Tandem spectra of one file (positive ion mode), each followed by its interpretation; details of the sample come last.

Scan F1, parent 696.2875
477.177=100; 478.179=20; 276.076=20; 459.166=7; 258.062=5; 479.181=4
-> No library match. Candidate ion formulas, none certain: C33H46NO15+ (100% of fragment height). tR 0.6 min.

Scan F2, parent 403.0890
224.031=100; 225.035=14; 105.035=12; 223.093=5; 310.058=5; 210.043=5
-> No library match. Candidate ion formulas, none certain: C15H20N2O9P+ (100% of fragment height). tR 1.5 min.

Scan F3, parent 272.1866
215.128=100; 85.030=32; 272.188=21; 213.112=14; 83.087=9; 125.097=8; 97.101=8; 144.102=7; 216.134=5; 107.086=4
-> Composition C14H26NO4+; not identified further. Class: Fatty Acyls. A better scan would help confirm this. tR 3.5 min.
Annotated peaks: 83.087: C6H11+; 85.030: C4H5O2+; 97.101: C7H13+; 107.086: C8H11+; 125.097: C8H13O+; 144.102: C7H14NO2+; 213.112: C11H17O4+ loss of C3H9N; 215.128: C11H19O4+ loss of C3H7N; 272.188: precursor

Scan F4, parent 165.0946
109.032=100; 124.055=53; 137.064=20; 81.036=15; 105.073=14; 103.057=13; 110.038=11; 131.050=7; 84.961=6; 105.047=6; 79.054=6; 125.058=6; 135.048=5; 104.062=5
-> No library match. No formula scored well. Neutral losses: C2H4 to 137.064, C4H8 to 109.032, C2H4O2 to 105.073. tR 5.2 min.

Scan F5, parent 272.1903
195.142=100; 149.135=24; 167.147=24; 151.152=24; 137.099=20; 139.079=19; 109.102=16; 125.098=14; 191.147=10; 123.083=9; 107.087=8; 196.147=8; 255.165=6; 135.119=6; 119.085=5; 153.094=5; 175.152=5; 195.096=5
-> Ion formula probably C14H26NO4+. A better scan would help confirm this. Some main peaks are unassigned, so the spectrum may be mixed. tR 5.5 min.

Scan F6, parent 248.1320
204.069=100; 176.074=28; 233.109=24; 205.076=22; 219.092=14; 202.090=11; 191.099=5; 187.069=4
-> Likely formula C14H17NO3 ([M+H]+, ion C14H18NO3+). A better scan would help confirm this. tR 5.5 min.
Annotated peaks: 204.069: C11H10NO3+ loss of C3H8

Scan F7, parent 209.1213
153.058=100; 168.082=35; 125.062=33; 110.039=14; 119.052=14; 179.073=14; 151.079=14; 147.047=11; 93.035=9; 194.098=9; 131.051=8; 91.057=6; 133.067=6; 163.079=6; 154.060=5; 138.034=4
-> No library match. No formula scored well. Neutral losses: C4H8 to 153.058. By mass alone: 125.062 C7H9O2+. tR 5.8 min.

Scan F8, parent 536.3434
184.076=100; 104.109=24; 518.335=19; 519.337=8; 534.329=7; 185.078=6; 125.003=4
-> A weak lead: PC 18:1, C26H50NO8P, [M+H]+. A better scan would help confirm this. tR 5.8 min.
Annotated peaks: 104.109: C5H14NO+

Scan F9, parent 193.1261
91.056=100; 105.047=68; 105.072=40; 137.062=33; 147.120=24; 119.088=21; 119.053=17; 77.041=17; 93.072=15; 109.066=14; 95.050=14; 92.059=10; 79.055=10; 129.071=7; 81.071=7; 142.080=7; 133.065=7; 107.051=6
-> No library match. No formula scored well. Neutral losses: CH2O2 to 147.120. By mass alone: 93.072 C7H9+. tR 5.9 min.

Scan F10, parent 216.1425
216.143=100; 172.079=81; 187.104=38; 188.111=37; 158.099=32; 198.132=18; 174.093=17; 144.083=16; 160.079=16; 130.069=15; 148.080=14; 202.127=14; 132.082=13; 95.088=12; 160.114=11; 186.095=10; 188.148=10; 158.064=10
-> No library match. Candidate ion formulas, none certain: C11H22NOS+ (78% of fragment height). The first would be C11H21NOS as [M+H]+. Assuming C11H22NOS+: assigned ions: 202.127 C10H20NOS+, 198.132 C11H20NS+, 188.148 C10H22NS+, 188.111 C9H18NOS+, 186.095 C9H16NOS+, 172.079 C8H14NOS+, 160.079 C7H14NOS+, 158.099 C8H16NS+, 158.064 C7H12NOS+, 148.080 C6H14NOS+, 130.069 C6H12NS+, 95.088 C7H11+. Neutral losses: H2O to 198.132, C2H4 to 188.111, C4H8 to 160.079, C5H8 to 148.080. tR 5.9 min.

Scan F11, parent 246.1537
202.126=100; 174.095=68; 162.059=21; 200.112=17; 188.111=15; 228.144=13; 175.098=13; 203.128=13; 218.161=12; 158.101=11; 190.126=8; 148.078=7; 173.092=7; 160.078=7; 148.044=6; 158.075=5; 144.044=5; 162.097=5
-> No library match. Candidate ion formulas, none certain: C12H24NO2S+ (80% of fragment height). The first would be C12H23NO2S as [M+H]+. Assuming C12H24NO2S+: main product ions: 228.144 C12H22NOS+, 218.161 C11H24NOS+, 202.126 C10H20NOS+, 200.112 C10H18NOS+, 190.126 C9H20NOS+, 188.111 C9H18NOS+, 174.095 C8H16NOS+, 162.097 C7H16NOS+, 162.059 C6H12NO2S+, 158.101 C8H16NS+, 148.078 C6H14NOS+, 148.044 C5H10NO2S+. Neutral losses: H2O to 228.144, C2H6O to 200.112. tR 6.1 min.

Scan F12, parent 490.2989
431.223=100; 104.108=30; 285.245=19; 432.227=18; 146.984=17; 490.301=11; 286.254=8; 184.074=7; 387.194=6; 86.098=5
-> Likely the lipid LPC 14:0 (C22H46NO7P, [M+Na]+). This ion alone may not settle the call. tR 6.4 min.
Annotated peaks: 86.098: C5H12N+; 104.108: C5H14NO+; 285.245: C17H33O3+; 387.194: C17H33NaO6P+; 431.223: C19H37NaO7P+ loss of C3H9N

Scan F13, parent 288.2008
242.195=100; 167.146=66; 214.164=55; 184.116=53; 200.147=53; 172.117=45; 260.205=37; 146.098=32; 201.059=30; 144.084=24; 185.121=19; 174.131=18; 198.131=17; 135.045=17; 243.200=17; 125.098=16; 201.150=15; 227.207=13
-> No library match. No formula scored well. Neutral losses: CO to 260.205, CH2O2 to 242.195. tR 6.5 min.

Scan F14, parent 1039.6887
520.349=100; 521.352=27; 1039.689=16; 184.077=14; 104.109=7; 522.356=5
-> Ion formula probably C52H101N2O14P2+. Some main peaks are unassigned, so the spectrum may be mixed. tR 6.8 min.

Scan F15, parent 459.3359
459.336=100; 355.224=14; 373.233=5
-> Composition C23H48NaO7+; not identified further. This ion alone may not settle the call. tR 7.5 min.

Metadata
Source given for the study: food metagenome
Instrument: maXis
Extract: ethanol-water (19:1)
Setting: solid material, frozen
Method: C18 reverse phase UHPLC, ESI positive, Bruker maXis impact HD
Material: Infant_formula_NFS
Title: GFOP - Food - Beverage - Data set 1
